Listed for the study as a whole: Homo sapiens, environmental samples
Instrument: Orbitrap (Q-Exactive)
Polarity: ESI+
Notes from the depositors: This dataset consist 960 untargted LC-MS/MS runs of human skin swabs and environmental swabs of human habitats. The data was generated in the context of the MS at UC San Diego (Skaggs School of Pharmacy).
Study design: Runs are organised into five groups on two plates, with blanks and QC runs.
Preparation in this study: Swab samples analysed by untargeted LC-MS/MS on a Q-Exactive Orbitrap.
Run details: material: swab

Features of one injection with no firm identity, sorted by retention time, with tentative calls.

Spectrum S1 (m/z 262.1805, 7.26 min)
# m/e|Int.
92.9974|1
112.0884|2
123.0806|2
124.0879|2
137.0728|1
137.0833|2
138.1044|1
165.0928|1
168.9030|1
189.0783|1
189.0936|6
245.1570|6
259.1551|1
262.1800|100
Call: Best ion formula, uncertain: C16H24NO2+.

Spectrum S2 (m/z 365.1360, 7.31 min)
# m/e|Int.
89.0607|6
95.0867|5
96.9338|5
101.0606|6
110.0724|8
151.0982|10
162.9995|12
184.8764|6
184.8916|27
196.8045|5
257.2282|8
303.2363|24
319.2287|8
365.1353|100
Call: Best ion formula, uncertain: C20H22NaO5+. This scan alone may not settle the call.

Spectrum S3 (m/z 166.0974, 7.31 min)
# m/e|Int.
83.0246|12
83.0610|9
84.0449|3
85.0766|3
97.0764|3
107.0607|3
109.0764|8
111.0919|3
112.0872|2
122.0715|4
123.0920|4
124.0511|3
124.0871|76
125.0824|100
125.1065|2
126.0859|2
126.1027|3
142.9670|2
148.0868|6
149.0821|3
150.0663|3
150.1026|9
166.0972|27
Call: Ion formula C8H12N3O+; adduct and structure open. This scan alone may not settle the call.

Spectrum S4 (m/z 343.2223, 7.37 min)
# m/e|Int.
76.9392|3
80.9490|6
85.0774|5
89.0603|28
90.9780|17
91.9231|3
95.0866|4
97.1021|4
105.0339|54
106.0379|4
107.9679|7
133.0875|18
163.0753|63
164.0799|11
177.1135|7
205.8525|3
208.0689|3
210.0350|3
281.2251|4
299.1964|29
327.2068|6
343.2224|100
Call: Fragments with one fitting formula: 97.1021 C7H13+, 95.0866 C7H11+, 89.0603 C4H9O2+. Commonly read as 89.0603 (polyethylene glycol unit), though other structures fit. Ranked ion formulas (unconfirmed): C17H31N2O5+ (score 0.42, explains 62%).

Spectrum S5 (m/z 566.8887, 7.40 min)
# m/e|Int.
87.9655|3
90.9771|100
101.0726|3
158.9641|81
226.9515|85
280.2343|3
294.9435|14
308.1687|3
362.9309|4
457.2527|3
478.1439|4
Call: Reads as inorganic or metal-containing ion. Confidence 0.80.

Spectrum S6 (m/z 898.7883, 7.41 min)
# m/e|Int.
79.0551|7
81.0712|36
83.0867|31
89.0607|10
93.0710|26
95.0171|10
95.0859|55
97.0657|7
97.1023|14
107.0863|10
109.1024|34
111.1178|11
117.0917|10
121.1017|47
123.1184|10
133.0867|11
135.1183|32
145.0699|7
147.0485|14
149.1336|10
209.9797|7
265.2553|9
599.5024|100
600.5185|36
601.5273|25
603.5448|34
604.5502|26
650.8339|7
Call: Ion formula C57H104NO6+; adduct and structure open. This scan alone may not settle the call. Confidence 0.97.
Peak assignments: 79.0551 C6H7+; 83.0867 C6H11+; 93.0710 C7H9+; 95.0859 C7H11+; 97.0657 C6H9O+; 97.1023 C7H13+; 107.0863 C8H11+; 109.1024 C8H13+; 111.1178 C8H15+; 117.0917 C6H13O2+; 121.1017 C9H13+; 149.1336 C11H17+; 599.5024 C39H67O4+; 600.5185 C35H70NO6+; 604.5502 C35H74NO6+

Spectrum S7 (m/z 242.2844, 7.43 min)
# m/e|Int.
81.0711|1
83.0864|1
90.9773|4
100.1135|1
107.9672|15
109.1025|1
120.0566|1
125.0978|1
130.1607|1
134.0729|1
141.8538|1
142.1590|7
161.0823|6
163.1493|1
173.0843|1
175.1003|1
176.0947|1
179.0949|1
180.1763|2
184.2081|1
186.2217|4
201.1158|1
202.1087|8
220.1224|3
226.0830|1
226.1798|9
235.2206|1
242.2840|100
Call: Ion formula C16H36N+; adduct and structure open.

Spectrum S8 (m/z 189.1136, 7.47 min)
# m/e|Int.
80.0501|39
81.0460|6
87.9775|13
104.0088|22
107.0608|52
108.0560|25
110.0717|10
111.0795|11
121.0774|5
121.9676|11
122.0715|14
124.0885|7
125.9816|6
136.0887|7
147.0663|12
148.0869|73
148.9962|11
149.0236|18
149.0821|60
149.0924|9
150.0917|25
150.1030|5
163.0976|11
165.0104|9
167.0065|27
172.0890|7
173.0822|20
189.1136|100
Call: Best ion formula, uncertain: C10H13N4+. Confidence 0.88.
Peak assignments: 80.0501 C5H6N+; 81.0460 C4H5N2+; 107.0608 C6H7N2+; 108.0560 C5H6N3+; 110.0717 C5H8N3+; 121.0774 C7H9N2+; 122.0715 C6H8N3+; 147.0663 C7H7N4+; 148.0869 C8H10N3+; 149.0821 C7H9N4+; 150.1030 C8H12N3+; 163.0976 C8H11N4+; 173.0822 C9H9N4+; 189.1136 C10H13N4+ (precursor)

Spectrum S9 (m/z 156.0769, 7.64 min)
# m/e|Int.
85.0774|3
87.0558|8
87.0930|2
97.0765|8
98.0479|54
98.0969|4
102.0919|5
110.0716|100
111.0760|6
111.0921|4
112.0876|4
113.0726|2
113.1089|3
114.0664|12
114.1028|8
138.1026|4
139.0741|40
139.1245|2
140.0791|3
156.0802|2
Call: Ion C6H10N3O2+, likely [M+H]+ of C6H9N3O2; structure open. Confidence 0.80.
Peak assignments: 87.0558 C3H7N2O+; 97.0765 C5H9N2+; 110.0716 C5H8N3+; 114.0664 C4H8N3O+; 139.0741 C6H9N3O+•

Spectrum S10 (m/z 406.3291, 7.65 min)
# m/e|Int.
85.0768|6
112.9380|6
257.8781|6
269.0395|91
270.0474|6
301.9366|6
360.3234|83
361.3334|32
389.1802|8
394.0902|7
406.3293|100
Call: Best ion formula, uncertain: C23H45NNaO3+. This scan alone may not settle the call. Confidence 0.69.
Peak assignments: 360.3234 C22H43NNaO+; 406.3293 C23H45NNaO3+ (precursor)

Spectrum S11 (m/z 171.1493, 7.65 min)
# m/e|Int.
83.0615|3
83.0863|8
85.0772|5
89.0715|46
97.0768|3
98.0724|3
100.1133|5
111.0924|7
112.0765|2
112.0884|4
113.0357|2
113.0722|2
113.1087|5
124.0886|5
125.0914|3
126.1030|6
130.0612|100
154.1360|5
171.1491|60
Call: Best ion formula, uncertain: C9H19N2O+. This scan alone may not settle the call.

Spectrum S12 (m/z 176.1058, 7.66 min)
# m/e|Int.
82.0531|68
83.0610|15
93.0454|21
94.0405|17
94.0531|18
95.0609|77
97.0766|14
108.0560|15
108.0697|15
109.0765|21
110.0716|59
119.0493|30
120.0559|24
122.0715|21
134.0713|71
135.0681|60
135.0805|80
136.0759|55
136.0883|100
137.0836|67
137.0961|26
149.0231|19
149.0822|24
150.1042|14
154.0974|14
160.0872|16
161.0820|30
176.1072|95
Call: Fragments with one fitting formula: 160.0872 C9H10N3+, 134.0713 C7H8N3+, 122.0715 C6H8N3+, 120.0559 C6H6N3+, 110.0716 C5H8N3+, 109.0765 C6H9N2+, 108.0560 C5H6N3+, 97.0766 C5H9N2+. Commonly read as 110.0716 (histidine immonium), though other structures fit.

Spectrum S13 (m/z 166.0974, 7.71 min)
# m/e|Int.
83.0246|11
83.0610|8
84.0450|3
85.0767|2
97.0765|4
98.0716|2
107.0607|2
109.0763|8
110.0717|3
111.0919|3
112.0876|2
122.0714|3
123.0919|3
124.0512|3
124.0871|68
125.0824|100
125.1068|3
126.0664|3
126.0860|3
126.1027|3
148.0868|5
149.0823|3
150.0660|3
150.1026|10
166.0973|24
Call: Ion formula C8H12N3O+; adduct and structure open. This scan alone may not settle the call.

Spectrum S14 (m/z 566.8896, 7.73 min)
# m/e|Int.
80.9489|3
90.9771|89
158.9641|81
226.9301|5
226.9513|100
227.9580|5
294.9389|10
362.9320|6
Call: Reads as inorganic or metal-containing ion. Confidence 0.80.

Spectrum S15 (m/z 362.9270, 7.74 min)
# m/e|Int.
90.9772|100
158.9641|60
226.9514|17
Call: Reads as salt cluster ion (C5H5O10Na6+). Confidence 0.94.

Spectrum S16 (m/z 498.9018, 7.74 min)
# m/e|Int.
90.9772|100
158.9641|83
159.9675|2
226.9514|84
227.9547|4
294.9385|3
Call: Reads as salt cluster ion (C7H3O10F6Na6+). Confidence 0.96.

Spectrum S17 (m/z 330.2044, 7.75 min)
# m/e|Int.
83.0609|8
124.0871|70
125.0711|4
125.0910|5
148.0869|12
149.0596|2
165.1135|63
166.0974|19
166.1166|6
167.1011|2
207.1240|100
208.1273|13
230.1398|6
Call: Fragments with one fitting formula: 166.0974 C8H12N3O+, 124.0871 C6H10N3+, 83.0609 C4H7N2+.

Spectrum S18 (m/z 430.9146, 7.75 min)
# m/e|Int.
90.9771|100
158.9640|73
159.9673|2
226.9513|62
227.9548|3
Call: Reads as salt cluster ion (C6H6O12Na7+). Confidence 0.84.

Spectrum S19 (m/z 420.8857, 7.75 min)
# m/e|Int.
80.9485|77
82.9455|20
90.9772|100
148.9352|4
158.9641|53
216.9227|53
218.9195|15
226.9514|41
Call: Reads as inorganic or metal-containing ion. Confidence 0.80.
